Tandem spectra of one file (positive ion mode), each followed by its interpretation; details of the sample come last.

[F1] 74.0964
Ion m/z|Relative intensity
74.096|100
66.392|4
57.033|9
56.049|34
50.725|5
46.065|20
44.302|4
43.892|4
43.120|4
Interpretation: The ion is C4H12N+. Eluted at 10.7 min. Energy setting: 35.

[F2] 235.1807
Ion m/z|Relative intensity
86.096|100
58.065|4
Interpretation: Ion C14H23N2O+, likely [M+H]+ of C14H22N2O; structure open. (p = 0.99). Eluted at 10.8 min. Energy setting: 35.
Peak formulas, by exact mass: 86.096 C5H12N+

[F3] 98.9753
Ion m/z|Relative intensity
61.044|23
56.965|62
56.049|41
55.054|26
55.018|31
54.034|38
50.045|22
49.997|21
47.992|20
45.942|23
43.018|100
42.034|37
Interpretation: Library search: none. Formula: undetermined. Precursor loses C2H2O to 56.965. Eluted at 10.8 min. Energy setting: 35.

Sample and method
Sample origin: Homo sapiens
Instrument: Thermo Orbitrap Fusion Lumos Tribrid
Run details: material: bone marrow serum; clinical group: leukemia, long-term responder to CD19 CAR T therapy; treatment: CD19 CAR T cell therapy; time: day 28 after CAR T infusion; method: HILIC positive; outcome: Long-term responders
Data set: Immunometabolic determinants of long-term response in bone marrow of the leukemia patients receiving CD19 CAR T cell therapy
